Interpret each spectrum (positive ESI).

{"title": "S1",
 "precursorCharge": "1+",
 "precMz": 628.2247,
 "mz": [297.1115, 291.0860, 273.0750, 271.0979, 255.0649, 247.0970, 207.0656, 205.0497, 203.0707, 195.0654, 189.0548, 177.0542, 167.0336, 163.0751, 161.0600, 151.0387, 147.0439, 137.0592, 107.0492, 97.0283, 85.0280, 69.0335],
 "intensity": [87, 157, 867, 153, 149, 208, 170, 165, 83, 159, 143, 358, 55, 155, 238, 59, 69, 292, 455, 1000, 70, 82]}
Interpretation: Tentative composition C28H38NO15+. (p = 0.57). Eluted at 9.1 min.
Structure candidates for C28H34O15 [M+NH4]+, most likely first: COc1cc(C(=O)OCC2(O)COC(OC3C(Oc4ccc(C(C)=O)cc4)OC(CO)C(O)C3O)C2O)cc(OC)c1O, p=0.09; COc1cc(C=CC(=O)OCC2(O)COC(OCC3OC(Oc4ccc(CO)cc4O)C(O)C(O)C3O)C2O)ccc1O, p=0.03; not listed, p=0.88
Annotated peaks: 69.0335 C4H5O+; 85.0280 C4H5O2+; 97.0283 C5H5O2+; 107.0492 C7H7O+; 137.0592 C8H9O2+; 147.0439 C9H7O2+; 151.0387 C8H7O3+; 161.0600 C10H9O2+; 163.0751 C10H11O2+; 167.0336 C8H7O4+; 177.0542 C10H9O3+; 189.0548 C11H9O3+; 195.0654 C10H11O4+; 203.0707 C12H11O3+; 205.0497 C11H9O4+; 207.0656 C11H11O4+; 247.0970 C14H15O4+; 255.0649 C15H11O4+; 271.0979 C16H15O4+; 273.0750 C15H13O5+; 291.0860 C15H15O6+; 297.1115 C18H17O4+

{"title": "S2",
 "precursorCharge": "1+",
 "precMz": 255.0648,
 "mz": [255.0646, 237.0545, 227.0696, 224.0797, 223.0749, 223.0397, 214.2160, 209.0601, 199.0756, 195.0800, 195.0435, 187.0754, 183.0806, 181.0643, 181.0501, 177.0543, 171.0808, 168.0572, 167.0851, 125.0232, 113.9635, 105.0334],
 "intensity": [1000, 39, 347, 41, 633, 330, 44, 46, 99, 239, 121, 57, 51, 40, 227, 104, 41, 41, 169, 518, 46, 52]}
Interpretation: Tentative composition C15H11O4+. (p = 0.79). Eluted at 9.2 min.
Annotated peaks: 105.0334 C7H5O+; 125.0232 C6H5O3+; 167.0851 C13H11+ loss of C2O4; 171.0808 C12H11O+ loss of C3O3; 181.0643 C13H9O+ loss of C2H2O3; 183.0806 C13H11O+ loss of C2O3; 195.0435 C13H7O2+ loss of C2H4O2; 199.0756 C13H11O2+ loss of C2O2; 209.0601 C14H9O2+ loss of CH2O2; 227.0696 C14H11O3+ loss of CO; 237.0545 C15H9O3+ loss of H2O; 255.0646 C15H11O4+ (precursor)

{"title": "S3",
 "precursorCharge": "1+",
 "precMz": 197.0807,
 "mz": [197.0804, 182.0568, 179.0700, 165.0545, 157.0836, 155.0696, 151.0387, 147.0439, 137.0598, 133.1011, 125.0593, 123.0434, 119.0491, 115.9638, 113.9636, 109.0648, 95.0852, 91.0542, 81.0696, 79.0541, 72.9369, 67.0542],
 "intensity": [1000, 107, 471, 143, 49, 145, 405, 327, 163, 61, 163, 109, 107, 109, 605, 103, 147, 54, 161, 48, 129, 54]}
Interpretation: C10H13O4+; most likely C10H12O4 as [M+H]+. No structure assigned. (p = 0.71). Eluted at 9.2 min.
Structure candidates for C10H12O4 [M+H]+, most likely first: beta-Hydroxypropiovanillone, COc1cc(C(=O)CCO)ccc1O, p=0.39; 2,4'-dihydroxy-3'-methoxypropiophenone, COc1cc(C(=O)C(C)O)ccc1O, p=0.04; not listed, p=0.57
Annotated peaks: 67.0542 C5H7+; 79.0541 C6H7+; 81.0696 C6H9+; 91.0542 C7H7+; 95.0852 C7H11+; 109.0648 C7H9O+ loss of C3H4O3; 119.0491 C8H7O+ loss of C2H6O3; 123.0434 C7H7O2+ loss of C3H6O2; 125.0593 C7H9O2+ loss of C3H4O2; 137.0598 C8H9O2+ loss of C2H4O2; 147.0439 C9H7O2+ loss of CH6O2; 151.0387 C8H7O3+ loss of C2H6O; 155.0696 C8H11O3+ loss of C2H2O; 165.0545 C9H9O3+ loss of CH4O; 179.0700 C10H11O3+ loss of H2O; 197.0804 C10H13O4+ (precursor)

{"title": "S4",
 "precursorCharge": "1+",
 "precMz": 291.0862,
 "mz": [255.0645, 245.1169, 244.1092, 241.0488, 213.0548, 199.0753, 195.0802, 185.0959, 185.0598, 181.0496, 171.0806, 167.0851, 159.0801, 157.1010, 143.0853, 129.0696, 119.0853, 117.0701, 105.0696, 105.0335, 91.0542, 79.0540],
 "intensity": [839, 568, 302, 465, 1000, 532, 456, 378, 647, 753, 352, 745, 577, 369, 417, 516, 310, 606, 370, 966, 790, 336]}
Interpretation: Tentative composition C15H15O6+. (p = 0.85). Eluted at 9.2 min.
Structure candidates for C15H14O6 [M+H]+, most likely first: Plumericin, CC=C1C(=O)OC23C=CC4C(C(=O)OC)=COC(OC12)C43, p=0.22; not listed, p=0.78
Annotated peaks: 79.0540 C6H7+; 91.0542 C7H7+; 105.0335 C7H5O+; 105.0696 C8H9+; 117.0701 C9H9+; 119.0853 C9H11+; 129.0696 C10H9+; 143.0853 C11H11+; 157.1010 C12H13+; 159.0801 C11H11O+; 167.0851 C13H11+; 171.0806 C12H11O+; 181.0496 C9H9O4+; 185.0598 C12H9O2+; 185.0959 C13H13O+; 195.0802 C14H11O+ loss of CH4O5; 199.0753 C13H11O2+ loss of C2H4O4; 213.0548 C13H9O3+ loss of C2H6O3; 241.0488 C14H9O4+ loss of CH6O2; 255.0645 C15H11O4+ loss of 2 H2O

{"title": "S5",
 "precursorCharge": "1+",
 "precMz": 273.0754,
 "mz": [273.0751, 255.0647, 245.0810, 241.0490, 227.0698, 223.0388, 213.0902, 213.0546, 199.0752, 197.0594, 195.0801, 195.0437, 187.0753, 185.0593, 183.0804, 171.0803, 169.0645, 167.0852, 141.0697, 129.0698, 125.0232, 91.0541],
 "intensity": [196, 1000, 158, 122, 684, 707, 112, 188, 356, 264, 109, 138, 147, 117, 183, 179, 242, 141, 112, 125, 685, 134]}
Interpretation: C15H13O5+; most likely C15H12O5 as [M+H]+. No structure assigned. (p = 0.83). Eluted at 9.2 min.
Annotated peaks: 91.0541 C7H7+; 125.0232 C6H5O3+; 129.0698 C10H9+; 141.0697 C11H9+; 167.0852 C13H11+; 169.0645 C12H9O+; 171.0803 C12H11O+; 183.0804 C13H11O+ loss of C2H2O4; 185.0593 C12H9O2+ loss of C3H4O3; 187.0753 C12H11O2+ loss of C3H2O3; 195.0437 C13H7O2+ loss of C2H6O3; 195.0801 C14H11O+ loss of CH2O4; 197.0594 C13H9O2+ loss of C2H4O3; 199.0752 C13H11O2+ loss of C2H2O3; 213.0546 C13H9O3+ loss of C2H4O2; 227.0698 C14H11O3+ loss of CH2O2; 241.0490 C14H9O4+ loss of CH4O; 245.0810 C14H13O4+ loss of CO; 255.0647 C15H11O4+ loss of H2O; 273.0751 C15H13O5+ (precursor)

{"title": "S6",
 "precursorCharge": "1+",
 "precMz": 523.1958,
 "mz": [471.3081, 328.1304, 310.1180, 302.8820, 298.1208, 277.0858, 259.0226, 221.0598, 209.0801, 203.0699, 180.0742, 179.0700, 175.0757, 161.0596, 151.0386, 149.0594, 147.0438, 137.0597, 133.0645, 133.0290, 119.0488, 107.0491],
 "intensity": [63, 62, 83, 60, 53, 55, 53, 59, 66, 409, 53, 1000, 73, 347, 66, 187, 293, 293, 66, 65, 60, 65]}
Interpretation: Tentative composition C29H31O9+. A better scan would help confirm this. (p = 0.87). Eluted at 9.2 min.
Annotated peaks: 107.0491 C7H7O+; 119.0488 C8H7O+; 133.0290 C8H5O2+; 133.0645 C9H9O+; 137.0597 C8H9O2+; 147.0438 C9H7O2+; 149.0594 C9H9O2+; 151.0386 C8H7O3+; 161.0596 C10H9O2+; 175.0757 C11H11O2+; 179.0700 C10H11O3+; 203.0699 C12H11O3+; 209.0801 C11H13O4+; 221.0598 C15H9O2+; 259.0226 C13H7O6+; 277.0858 C18H13O3+

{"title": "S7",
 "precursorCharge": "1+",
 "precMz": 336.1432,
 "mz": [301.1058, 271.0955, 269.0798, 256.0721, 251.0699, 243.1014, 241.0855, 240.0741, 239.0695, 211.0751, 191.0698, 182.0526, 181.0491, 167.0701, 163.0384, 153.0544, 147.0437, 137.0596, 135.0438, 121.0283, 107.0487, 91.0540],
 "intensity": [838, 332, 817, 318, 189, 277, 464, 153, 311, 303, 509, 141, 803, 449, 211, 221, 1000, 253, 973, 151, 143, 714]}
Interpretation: Tentative composition C17H22NO6+. (p = 0.59). Eluted at 9.2 min.
Annotated peaks: 91.0540 C7H7+; 107.0487 C7H7O+; 121.0283 C7H5O2+; 135.0438 C8H7O2+; 137.0596 C8H9O2+; 147.0437 C9H7O2+; 153.0544 C8H9O3+; 163.0384 C9H7O3+; 167.0701 C9H11O3+; 181.0491 C9H9O4+; 191.0698 C11H11O3+; 211.0751 C14H11O2+; 239.0695 C15H11O3+ loss of C2H11NO3; 241.0855 C15H13O3+ loss of C2H9NO3; 243.1014 C15H15O3+ loss of C2H7NO3; 251.0699 C16H11O3+ loss of CH11NO3; 269.0798 C16H13O4+ loss of CH9NO2; 271.0955 C16H15O4+ loss of CH7NO2; 301.1058 C17H17O5+ loss of H2O + NH3

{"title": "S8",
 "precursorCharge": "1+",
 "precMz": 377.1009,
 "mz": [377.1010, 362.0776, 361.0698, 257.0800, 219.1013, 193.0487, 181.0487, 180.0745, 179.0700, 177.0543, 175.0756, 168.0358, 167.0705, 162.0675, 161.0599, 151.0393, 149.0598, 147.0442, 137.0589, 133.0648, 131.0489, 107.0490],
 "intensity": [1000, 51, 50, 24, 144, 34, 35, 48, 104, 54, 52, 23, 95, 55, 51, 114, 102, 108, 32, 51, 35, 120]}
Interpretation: C20H18NaO6+; most likely C20H18O6 as [M+Na]+. No structure assigned. Another ion of the same compound would help confirm this. (p = 0.76). Eluted at 9.1 min.
Annotated peaks: 107.0490 C7H7O+; 131.0489 C9H7O+; 133.0648 C9H9O+; 147.0442 C9H7O2+; 149.0598 C9H9O2+; 151.0393 C8H7O3+; 161.0599 C10H9O2+; 167.0705 C9H11O3+; 175.0756 C11H11O2+; 177.0543 C10H9O3+; 179.0700 C10H11O3+; 361.0698 C19H14NaO6+ loss of CH4; 377.1010 C20H18NaO6+ (precursor)

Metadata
Organisms in the study include: Bacteria, Fungi
Acquired on: Q Exactive Plus
Preparation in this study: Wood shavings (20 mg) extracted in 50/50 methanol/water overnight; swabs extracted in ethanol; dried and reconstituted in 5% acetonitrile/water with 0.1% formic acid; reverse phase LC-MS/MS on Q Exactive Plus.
Sample: method: reverse phase LC-MS/MS, Q Exactive Plus; extract: 50% methanol soak; material: wood shavings extract
Title: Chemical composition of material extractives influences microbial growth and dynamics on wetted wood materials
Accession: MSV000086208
